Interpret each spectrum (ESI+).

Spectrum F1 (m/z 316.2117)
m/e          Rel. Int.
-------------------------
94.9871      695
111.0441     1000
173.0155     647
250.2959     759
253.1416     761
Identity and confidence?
Best ion formula, uncertain: C16H30NO5+. Much of the strong signal is not assigned to this ion. The spectrum may be mixed. Observed at 1743 s. Collision energy 30.

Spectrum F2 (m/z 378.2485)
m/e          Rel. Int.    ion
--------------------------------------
57.0335      906          C3H5O+
69.0332      469          C4H5O+
73.0648      382          C4H9O+
97.0647      997          C6H9O+
99.0437      1000         C5H7O2+
113.0595     447          C6H9O2+
115.0758     672          C6H11O2+
123.0807     559          C8H11O+
141.0898     394          C8H13O2+
What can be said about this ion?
Best ion formula, uncertain: C18H36NO7+. The spectrum may be mixed. Observed at 1743 s. Collision energy 30.

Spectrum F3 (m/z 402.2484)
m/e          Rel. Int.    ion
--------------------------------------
88.1120      1000         C5H14N+
123.0797     547          C8H11O+
329.7313     362
389.4808     322
Identity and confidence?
Best ion formula, uncertain: C20H36NO7+. This scan alone may not settle the call. The spectrum may be mixed. Observed at 1743 s. Collision energy 30.

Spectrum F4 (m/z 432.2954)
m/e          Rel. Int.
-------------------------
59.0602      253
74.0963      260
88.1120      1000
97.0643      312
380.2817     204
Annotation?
By mass alone: 97.0643 C6H9O+, 88.1120 C5H14N+, 74.0963 C4H12N+, 59.0602 C2H7N2+. The spectrum may be mixed. Observed at 1743 s. Collision energy 30.

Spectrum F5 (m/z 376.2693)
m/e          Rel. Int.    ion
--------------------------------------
79.0180      450          C5H3O+
88.1121      984          C5H14N+
97.0649      652          C6H9O+
99.0439      1000         C5H7O2+
113.0600     699          C6H9O2+
123.1169     438          C9H15+
159.1196     405
365.0533     433
Identity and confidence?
Best ion formula, uncertain: C19H38NO6+. The spectrum may be mixed. Observed at 1743 s. Collision energy 30.

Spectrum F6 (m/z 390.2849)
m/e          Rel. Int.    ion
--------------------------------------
59.0603      396
74.0963      638          C4H12N+
88.1119      949          C5H14N+
99.0436      373          C5H7O2+
108.0906     355
113.0595     418          C6H9O2+
115.0756     345          C6H11O2+
149.0235     1000         C8H5O3+
169.0857     753          C9H13O3+
187.0085     360
272.1269     423
346.9510     405
What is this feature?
Best ion formula, uncertain: C20H40NO6+. This scan alone may not settle the call. The spectrum may be mixed. Observed at 1744 s. Collision energy 30.

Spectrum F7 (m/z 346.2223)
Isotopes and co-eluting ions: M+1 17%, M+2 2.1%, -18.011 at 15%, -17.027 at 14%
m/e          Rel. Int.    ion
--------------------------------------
59.0603      330
60.0807      233          C3H10N+
69.0696      236          C5H9+
74.0963      888          C4H12N+
88.1119      993          C5H14N+
95.0854      271          C7H11+
97.0646      818          C6H9O+
99.0439      725          C5H7O2+
101.0596     543          C5H9O2+
102.1277     262          C6H16N+
107.0856     162          C8H11+
109.0646     274          C7H9O+
109.1005     265          C8H13+
111.0441     217          C6H7O2+
111.0802     451          C7H11O+
113.0594     1000         C6H9O2+
115.0751     357          C6H11O2+
121.1012     198          C9H13+
123.0801     550          C8H11O+
123.1172     181          C9H15+
125.0962     221          C8H13O+
137.0959     227          C9H13O+
157.0864     183          C8H13O3+
165.0914     176          C10H13O2+
169.0858     417          C9H13O3+
185.0813     221          C9H13O4+
283.1534     162          C15H23O5+
311.1487     166
What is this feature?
Best ion formula, uncertain: C17H32NO6+. This scan alone may not settle the call. Observed at 1744 s. Collision energy 30.

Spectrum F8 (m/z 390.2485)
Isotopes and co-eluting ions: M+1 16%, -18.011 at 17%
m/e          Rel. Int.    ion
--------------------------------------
52.9221      581
88.1119      1000         C5H14N+
97.0650      768          C6H9O+
145.9356     546
149.0226     576          C8H5O3+
169.0856     729          C9H13O3+
267.8996     484
Annotation?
Best ion formula, uncertain: C19H36NO7+. This scan alone may not settle the call. Observed at 1744 s. Collision energy 30.

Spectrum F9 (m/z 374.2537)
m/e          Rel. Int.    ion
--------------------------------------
59.0602      514
74.0966      678          C4H12N+
88.1121      1000         C5H14N+
97.0651      612          C6H9O+
101.0595     602          C5H9O2+
123.0805     471          C8H11O+
169.0864     678          C9H13O3+
What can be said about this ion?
Best ion formula, uncertain: C19H36NO6+. This scan alone may not settle the call. The spectrum may be mixed. Observed at 1744 s. Collision energy 30.

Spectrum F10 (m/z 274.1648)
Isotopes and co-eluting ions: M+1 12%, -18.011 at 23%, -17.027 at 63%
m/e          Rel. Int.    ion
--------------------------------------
95.9548      350
101.0595     367          C5H9O2+
105.1453     383
110.0595     327          C6H8NO+
113.0599     708          C6H9O2+
143.9692     324
191.0039     349
193.1219     701          C12H17O2+
211.1321     682          C12H19O3+
239.1289     1000
257.1379     376          C13H21O5+
272.0362     403
What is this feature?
Best ion formula, uncertain: C13H24NO5+. This scan alone may not settle the call. Observed at 1744 s. Collision energy 30.

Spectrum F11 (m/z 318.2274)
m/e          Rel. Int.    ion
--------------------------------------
97.0647      792          C6H9O+
99.0439      1000         C5H7O2+
101.0599     409          C5H9O2+
109.0118     193
111.0441     189          C6H7O2+
113.0593     315          C6H9O2+
115.0756     212          C6H11O2+
137.0961     188          C9H13O+
157.0854     257          C8H13O3+
169.0876     222
What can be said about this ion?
Best ion formula, uncertain: C16H32NO5+. The spectrum may be mixed. Observed at 1744 s. Collision energy 30.

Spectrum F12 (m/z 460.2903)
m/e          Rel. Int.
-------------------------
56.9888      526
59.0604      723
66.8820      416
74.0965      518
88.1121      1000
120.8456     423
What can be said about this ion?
Best ion formula, uncertain: C23H42NO8+. This scan alone may not settle the call. Much of the strong signal is not assigned to this ion. The spectrum may be mixed. Observed at 1744 s. Collision energy 30.

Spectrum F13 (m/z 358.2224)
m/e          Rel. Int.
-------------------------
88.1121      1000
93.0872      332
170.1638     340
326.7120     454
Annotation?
Best ion formula, uncertain: C18H32NO6+. This scan alone may not settle the call. Much of the strong signal is not assigned to this ion. The spectrum may be mixed. Observed at 1744 s. Collision energy 30.

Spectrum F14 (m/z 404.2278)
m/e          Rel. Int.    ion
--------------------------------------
74.0964      632          C4H12N+
88.1120      1000         C5H14N+
97.0645      417          C6H9O+
111.0804     364          C7H11O+
115.0749     432          C6H11O2+
143.9790     379
232.7678     366
244.2817     312
Which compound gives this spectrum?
Best ion formula, uncertain: C19H34NO8+. This scan alone may not settle the call. The spectrum may be mixed. Observed at 1745 s. Collision energy 30.

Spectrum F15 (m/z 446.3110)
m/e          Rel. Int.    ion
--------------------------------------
59.0603      283
88.1121      1000         C5H14N+
92.1108      228
102.1277     303          C6H16N+
125.1219     256
226.1960     225
267.1339     246
Which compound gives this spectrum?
Best ion formula, uncertain: C23H44NO7+. This scan alone may not settle the call. The spectrum may be mixed. Observed at 1745 s. Collision energy 30.

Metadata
Organism or sample type: Caenorhabditis elegans
Instrument: Thermo Orbitrap ID-X Tribrid
Sample metadata: material: whole worms (day 1 adults); medium: NGM plates with OP50, 51 mM NaCl; time: day 1 adult; method: positive mode lipidomics, C18; genotype: osm-8(dr170) mutant; sample source: C.Elegans tissue
Project: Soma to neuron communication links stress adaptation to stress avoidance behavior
